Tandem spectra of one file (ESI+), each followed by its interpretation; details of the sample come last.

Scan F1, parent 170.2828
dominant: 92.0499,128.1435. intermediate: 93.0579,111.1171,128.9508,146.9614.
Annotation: No formula scored well. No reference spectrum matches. Elutes at 8.6 min.

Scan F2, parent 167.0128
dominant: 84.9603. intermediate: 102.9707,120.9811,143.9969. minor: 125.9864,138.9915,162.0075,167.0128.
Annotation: Likely inorganic or metal-containing ion. Elutes at 8.7 min.

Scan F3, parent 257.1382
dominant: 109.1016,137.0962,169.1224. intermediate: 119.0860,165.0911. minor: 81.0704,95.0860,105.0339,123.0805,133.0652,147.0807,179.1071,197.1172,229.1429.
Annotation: Ion C13H21O5+, likely [M+H]+ of C13H20O5; structure open. Elutes at 8.8 min.
Peak assignments: m/z 95.0860 C7H11+; m/z 109.1016 C8H13+; m/z 119.0860 C9H11+; m/z 137.0962 C9H13O+; m/z 165.0911 C10H13O2+ (loss of C3H8O3); m/z 169.1224 C10H17O2+ (loss of C3H4O3); m/z 179.1071 C11H15O2+ (loss of C2H6O3); m/z 197.1172 C11H17O3+ (loss of C2H4O2)

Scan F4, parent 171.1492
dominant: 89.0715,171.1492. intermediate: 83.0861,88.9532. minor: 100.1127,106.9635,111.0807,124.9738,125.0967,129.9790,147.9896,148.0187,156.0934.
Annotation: Ion C9H19N2O+, likely [M+H]+ of C9H18N2O; structure open. This scan alone may not settle the call. Elutes at 8.8 min.
Peak assignments: m/z 83.0861 C6H11+ (loss of C3H8N2O); m/z 89.0715 C3H9N2O+ (loss of C6H10); m/z 171.1492 C9H19N2O+ precursor

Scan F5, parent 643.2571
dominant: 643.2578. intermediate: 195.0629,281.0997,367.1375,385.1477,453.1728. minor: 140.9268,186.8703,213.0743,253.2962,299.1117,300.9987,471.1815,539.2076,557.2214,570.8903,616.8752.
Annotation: Likely CC(O)CC(=O)OC(C)CC(=O)OC(C)CC(=O)OC(C)CC(=O)OC(C)CC(=O)OC(C)CC(=O)OC(C)CC(=O)O (C28H44O15, [M+Na]+). Class: Carboxylic acids and derivatives. Elutes at 8.8 min.
Chance of each structure for C28H44O15 [M+Na]+: CC(O)CC(=O)OC(C)CC(=O)OC(C)CC(=O)OC(C)CC(=O)OC(C)CC(=O)OC(C)CC(=O)OC(C)CC(=O)O: 0.79; none of these: 0.21
Peak assignments: m/z 195.0629 C8H12NaO4+; m/z 213.0743 C8H14NaO5+; m/z 281.0997 C12H18NaO6+; m/z 367.1375 C16H24NaO8+; m/z 385.1477 C16H26NaO9+; m/z 453.1728 C20H30NaO10+; m/z 557.2214 C24H38NaO13+ (loss of C4H6O2); m/z 643.2578 C28H44NaO15+ precursor

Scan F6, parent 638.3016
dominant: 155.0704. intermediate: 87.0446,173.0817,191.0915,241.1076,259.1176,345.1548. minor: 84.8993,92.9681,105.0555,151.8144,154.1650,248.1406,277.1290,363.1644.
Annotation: Likely CC(O)CC(=O)OC(C)CC(=O)OC(C)CC(=O)OC(C)CC(=O)OC(C)CC(=O)OC(C)CC(=O)OC(C)CC(=O)O (C28H44O15, [M+NH4]+). Class: Carboxylic acids and derivatives. Elutes at 8.8 min.
Chance of each structure for C28H44O15 [M+NH4]+: CC(O)CC(=O)OC(C)CC(=O)OC(C)CC(=O)OC(C)CC(=O)OC(C)CC(=O)OC(C)CC(=O)OC(C)CC(=O)O: 0.75; none of these: 0.25
Peak assignments: m/z 87.0446 C4H7O2+; m/z 105.0555 C4H9O3+; m/z 155.0704 C8H11O3+; m/z 173.0817 C8H13O4+; m/z 191.0915 C8H15O5+; m/z 241.1076 C12H17O5+; m/z 259.1176 C12H19O6+; m/z 277.1290 C12H21O7+; m/z 345.1548 C16H25O8+

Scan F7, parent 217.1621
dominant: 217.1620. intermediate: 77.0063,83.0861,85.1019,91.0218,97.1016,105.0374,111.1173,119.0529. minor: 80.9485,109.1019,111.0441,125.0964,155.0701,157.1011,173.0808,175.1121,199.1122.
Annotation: Ion C12H25OS+, likely [M+H]+ of C12H24OS; structure open. This scan alone may not settle the call. Elutes at 8.8 min.
Peak assignments: m/z 77.0063 C2H5OS+; m/z 83.0861 C6H11+; m/z 85.1019 C6H13+; m/z 91.0218 C3H7OS+; m/z 97.1016 C7H13+; m/z 105.0374 C4H9OS+; m/z 109.1019 C8H13+; m/z 111.1173 C8H15+; m/z 119.0529 C5H11OS+ (loss of C7H14); m/z 125.0964 C8H13O+ (loss of C4H12S); m/z 217.1620 C12H25OS+ precursor

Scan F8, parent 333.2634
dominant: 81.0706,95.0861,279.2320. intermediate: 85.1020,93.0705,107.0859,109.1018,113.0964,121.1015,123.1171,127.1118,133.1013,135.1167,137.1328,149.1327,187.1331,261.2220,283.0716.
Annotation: Ion C18H37O5+, likely [M+H]+ of C18H36O5; structure open. Class: Fatty Acyls. Elutes at 8.9 min.
Chance of each structure for C18H36O5 [M+H]+: 9,11,12-trihydroxyoctadecanoic acid, CCCCCCC(O)C(O)CC(O)CCCCCCCC(=O)O: 0.09; 10,11,12-trihydroxyoctadecanoic acid, CCCCCCC(O)C(O)C(O)CCCCCCCCC(=O)O: 0.06; 9,10,12-trihydroxyoctadecanoic acid, CCCCCCC(O)CC(O)C(O)CCCCCCCC(=O)O: 0.05; none of these: 0.80
Peak assignments: m/z 81.0706 C6H9+; m/z 85.1020 C6H13+; m/z 93.0705 C7H9+; m/z 95.0861 C7H11+; m/z 107.0859 C8H11+; m/z 109.1018 C8H13+; m/z 113.0964 C7H13O+; m/z 121.1015 C9H13+; m/z 123.1171 C9H15+; m/z 127.1118 C8H15O+; m/z 133.1013 C10H13+; m/z 135.1167 C10H15+; m/z 137.1328 C10H17+; m/z 149.1327 C11H17+; m/z 187.1331 C10H19O3+; m/z 261.2220 C18H29O+ (loss of H8O4); m/z 279.2320 C18H31O2+ (loss of 3 H2O)

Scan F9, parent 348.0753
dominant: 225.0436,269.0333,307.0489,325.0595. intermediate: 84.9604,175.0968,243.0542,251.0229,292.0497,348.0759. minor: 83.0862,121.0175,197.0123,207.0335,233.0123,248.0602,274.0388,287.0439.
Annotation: Likely metal adduct ion. Elutes at 8.9 min.

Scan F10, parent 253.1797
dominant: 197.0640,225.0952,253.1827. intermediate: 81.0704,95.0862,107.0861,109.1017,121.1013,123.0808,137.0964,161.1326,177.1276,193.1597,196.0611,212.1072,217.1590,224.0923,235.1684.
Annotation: Mass differences fit H2O to 235.1684, 2 H2O to 217.1590, C2H4O2 to 193.1597. Low-mass fragments fit 161.1326 C12H17+, 137.0964 C9H13O+, 123.0808 C8H11O+, 121.1013 C9H13+, 109.1017 C8H13+, 107.0861 C8H11+, 81.0704 C6H9+. No formula scored well. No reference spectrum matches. Elutes at 9.0 min.

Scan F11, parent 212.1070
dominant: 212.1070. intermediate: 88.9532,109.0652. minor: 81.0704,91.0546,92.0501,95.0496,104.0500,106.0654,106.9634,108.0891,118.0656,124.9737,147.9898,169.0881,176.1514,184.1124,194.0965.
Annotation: Ion C14H14NO+, likely [M+H]+ of C14H13NO; structure open. Elutes at 9.0 min.
Peak assignments: m/z 81.0704 C6H9+; m/z 91.0546 C7H7+; m/z 92.0501 C6H6N+; m/z 95.0496 C6H7O+; m/z 104.0500 C7H6N+; m/z 106.0654 C7H8N+; m/z 109.0652 C7H9O+; m/z 118.0656 C8H8N+ (loss of C6H6O); m/z 169.0881 C12H11N+•; m/z 184.1124 C13H14N+ (loss of CO); m/z 194.0965 C14H12N+ (loss of H2O); m/z 212.1070 C14H14NO+ precursor

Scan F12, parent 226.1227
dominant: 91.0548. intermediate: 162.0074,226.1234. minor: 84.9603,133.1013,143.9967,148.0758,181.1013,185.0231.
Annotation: Tentative composition C15H16NO+. Elutes at 9.0 min.
Peak assignments: m/z 91.0548 C7H7+; m/z 148.0758 C9H10NO+ (loss of C6H6); m/z 181.1013 C14H13+ (loss of CH3NO); m/z 226.1234 C15H16NO+ precursor

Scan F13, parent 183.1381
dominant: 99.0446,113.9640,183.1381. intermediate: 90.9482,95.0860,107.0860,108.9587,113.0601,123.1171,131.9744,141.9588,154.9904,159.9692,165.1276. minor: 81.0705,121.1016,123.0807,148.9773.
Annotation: Ion C11H19O2+, likely [M+H]+ of C11H18O2; structure open. Elutes at 9.0 min.

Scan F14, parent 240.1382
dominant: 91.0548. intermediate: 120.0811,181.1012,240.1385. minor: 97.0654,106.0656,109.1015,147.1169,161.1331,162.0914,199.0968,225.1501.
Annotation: Tentatively N,N-dibenzylacetamide, CC(=O)N(Cc1ccccc1)Cc1ccccc1 (C16H17NO, [M+H]+). Class: Benzene and substituted derivatives. Elutes at 9.1 min.
Chance of each structure for C16H17NO [M+H]+: N,N-dibenzylacetamide, CC(=O)N(Cc1ccccc1)Cc1ccccc1: 0.58; none of these: 0.42
Peak assignments: m/z 91.0548 C7H7+; m/z 120.0811 C8H10N+; m/z 181.1012 C14H13+ (loss of C2H5NO); m/z 240.1385 C16H18NO+ precursor

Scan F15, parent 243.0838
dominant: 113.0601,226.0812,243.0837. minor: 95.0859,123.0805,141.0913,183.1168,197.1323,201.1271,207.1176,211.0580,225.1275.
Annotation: Low-mass fragments fit 113.0601 C6H9O2+. Ranked ion formulas (unconfirmed): C9H16NaO6+ (score 0.40, explains 64%). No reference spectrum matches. Elutes at 9.1 min.

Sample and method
Source given for the study: environmental samples
Instrument: Q Exactive
Preparation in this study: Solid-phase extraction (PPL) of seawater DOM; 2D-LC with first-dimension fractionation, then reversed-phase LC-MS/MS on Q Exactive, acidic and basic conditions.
Setting: surface seawater, pier
Method: acidic mobile phase
Material: seawater dissolved organic matter
Project: 2D-DOM I
